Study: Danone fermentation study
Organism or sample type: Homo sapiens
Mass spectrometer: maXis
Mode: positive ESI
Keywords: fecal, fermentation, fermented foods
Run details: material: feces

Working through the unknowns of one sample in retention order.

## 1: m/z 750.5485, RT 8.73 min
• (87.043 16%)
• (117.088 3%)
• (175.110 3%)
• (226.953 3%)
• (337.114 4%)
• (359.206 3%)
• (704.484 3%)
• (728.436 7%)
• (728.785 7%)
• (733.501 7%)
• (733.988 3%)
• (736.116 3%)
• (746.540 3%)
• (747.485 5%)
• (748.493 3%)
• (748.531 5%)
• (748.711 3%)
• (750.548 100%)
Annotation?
Best ion formula, uncertain: C41H77NNaO9+. Another ion of the same compound would help confirm this.

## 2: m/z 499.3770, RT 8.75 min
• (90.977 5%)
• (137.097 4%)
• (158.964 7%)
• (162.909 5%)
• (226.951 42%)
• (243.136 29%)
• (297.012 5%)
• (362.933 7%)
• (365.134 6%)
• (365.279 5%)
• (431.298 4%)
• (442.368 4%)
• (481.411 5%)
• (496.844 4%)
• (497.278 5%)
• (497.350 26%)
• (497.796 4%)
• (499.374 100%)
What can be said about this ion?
Best ion formula, uncertain: C30H52NaO4+. This scan alone may not settle the call.

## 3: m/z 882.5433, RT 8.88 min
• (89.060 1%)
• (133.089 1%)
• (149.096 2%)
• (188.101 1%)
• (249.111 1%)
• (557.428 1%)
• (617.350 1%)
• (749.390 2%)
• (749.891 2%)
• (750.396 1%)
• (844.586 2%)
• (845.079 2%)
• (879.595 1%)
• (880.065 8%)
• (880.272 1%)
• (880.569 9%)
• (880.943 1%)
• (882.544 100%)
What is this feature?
Small ions: 149.096 C10H13O+, 89.060 C4H9O2+.

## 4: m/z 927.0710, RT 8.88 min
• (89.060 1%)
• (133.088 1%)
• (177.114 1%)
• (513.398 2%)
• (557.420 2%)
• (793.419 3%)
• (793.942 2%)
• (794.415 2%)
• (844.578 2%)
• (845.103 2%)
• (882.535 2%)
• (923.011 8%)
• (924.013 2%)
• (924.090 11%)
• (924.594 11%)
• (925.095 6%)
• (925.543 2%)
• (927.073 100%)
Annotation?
Small ions: 89.060 C4H9O2+.

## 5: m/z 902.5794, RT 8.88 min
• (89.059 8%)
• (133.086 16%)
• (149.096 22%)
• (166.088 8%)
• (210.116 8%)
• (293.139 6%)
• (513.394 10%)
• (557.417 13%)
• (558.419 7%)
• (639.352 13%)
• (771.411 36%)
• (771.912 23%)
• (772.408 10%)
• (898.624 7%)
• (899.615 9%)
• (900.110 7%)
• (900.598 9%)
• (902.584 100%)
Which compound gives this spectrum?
Small ions: 89.059 C4H9O2+. Possible markers: 89.059 (polyethylene glycol unit).

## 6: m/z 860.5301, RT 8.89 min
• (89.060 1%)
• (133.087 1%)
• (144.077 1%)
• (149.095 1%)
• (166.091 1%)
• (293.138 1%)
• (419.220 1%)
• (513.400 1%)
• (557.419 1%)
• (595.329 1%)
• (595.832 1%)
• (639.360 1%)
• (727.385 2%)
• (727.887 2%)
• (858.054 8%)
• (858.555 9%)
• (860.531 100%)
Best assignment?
Small ions: 133.087 C6H13O3+, 89.060 C4H9O2+.

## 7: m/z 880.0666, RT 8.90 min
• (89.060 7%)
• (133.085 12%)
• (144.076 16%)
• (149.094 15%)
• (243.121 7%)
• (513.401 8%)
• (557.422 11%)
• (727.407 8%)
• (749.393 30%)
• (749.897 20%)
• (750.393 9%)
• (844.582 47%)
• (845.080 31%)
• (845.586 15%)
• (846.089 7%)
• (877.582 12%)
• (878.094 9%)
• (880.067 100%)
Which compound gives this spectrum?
Small ions: 144.076 C5H10N3O2+, 89.060 C4H9O2+. Possible markers: 89.060 (polyethylene glycol unit).

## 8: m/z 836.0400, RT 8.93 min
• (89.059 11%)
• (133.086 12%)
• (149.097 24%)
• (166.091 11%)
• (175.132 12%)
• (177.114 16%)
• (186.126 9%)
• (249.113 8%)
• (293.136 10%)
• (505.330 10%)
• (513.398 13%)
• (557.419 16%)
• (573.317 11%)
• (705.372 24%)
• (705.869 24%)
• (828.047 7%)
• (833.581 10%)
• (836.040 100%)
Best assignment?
Small ions: 149.097 C10H13O+, 89.059 C4H9O2+. Possible markers: 89.059 (polyethylene glycol unit).

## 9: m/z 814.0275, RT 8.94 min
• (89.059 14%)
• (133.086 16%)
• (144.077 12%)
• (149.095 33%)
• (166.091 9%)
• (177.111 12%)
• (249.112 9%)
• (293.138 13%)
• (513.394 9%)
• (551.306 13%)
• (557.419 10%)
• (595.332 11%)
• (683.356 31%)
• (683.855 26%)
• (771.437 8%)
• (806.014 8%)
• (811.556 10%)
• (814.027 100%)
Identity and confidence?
Small ions: 133.086 C6H13O3+, 89.059 C4H9O2+. Possible markers: 133.086 (polyethylene glycol unit), 89.059 (polyethylene glycol unit).

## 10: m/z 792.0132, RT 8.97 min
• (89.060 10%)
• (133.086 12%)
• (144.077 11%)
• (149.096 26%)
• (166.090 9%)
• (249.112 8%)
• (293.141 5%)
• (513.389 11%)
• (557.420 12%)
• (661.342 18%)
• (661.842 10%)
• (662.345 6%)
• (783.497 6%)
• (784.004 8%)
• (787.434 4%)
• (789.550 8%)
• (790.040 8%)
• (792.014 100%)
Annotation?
Small ions: 149.096 C10H13O+, 133.086 C6H13O3+, 89.060 C4H9O2+. Possible markers: 133.086 (polyethylene glycol unit), 89.060 (polyethylene glycol unit).

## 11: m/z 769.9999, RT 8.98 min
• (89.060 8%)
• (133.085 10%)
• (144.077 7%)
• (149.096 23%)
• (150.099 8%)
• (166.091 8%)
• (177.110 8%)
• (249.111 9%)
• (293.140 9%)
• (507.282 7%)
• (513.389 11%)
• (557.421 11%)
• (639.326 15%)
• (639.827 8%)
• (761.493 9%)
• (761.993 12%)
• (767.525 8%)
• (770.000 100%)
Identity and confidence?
Small ions: 149.096 C10H13O+, 89.060 C4H9O2+. Possible markers: 89.060 (polyethylene glycol unit).

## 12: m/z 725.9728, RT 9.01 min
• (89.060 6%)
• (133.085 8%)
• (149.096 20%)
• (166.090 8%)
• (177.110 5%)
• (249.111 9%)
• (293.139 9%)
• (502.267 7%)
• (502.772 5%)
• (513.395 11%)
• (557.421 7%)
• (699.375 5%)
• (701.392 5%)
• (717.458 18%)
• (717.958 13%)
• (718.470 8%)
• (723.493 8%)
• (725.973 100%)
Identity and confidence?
Small ions: 149.096 C10H13O+, 89.060 C4H9O2+. Possible markers: 89.060 (polyethylene glycol unit).

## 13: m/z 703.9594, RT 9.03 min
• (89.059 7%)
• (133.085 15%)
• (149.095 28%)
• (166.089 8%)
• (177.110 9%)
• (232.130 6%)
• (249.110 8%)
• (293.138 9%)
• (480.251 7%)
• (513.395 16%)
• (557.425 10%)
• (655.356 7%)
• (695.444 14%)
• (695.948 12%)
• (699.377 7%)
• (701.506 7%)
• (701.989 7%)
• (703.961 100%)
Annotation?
Small ions: 89.059 C4H9O2+. Possible markers: 89.059 (polyethylene glycol unit).

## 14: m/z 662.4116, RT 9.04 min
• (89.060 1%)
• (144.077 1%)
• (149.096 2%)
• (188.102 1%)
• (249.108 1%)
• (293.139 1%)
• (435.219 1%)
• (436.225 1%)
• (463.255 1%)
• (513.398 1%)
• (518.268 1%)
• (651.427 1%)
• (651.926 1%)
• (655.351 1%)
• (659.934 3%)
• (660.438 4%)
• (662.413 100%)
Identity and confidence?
Small ions: 149.096 C10H13O+, 89.060 C4H9O2+.

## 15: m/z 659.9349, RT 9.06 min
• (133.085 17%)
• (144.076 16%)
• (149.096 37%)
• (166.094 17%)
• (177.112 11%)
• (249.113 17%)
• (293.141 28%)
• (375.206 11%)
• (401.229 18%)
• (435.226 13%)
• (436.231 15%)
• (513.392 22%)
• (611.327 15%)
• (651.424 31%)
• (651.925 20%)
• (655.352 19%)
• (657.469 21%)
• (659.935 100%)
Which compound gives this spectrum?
Small ions: 149.096 C10H13O+, 144.076 C5H10N3O2+.
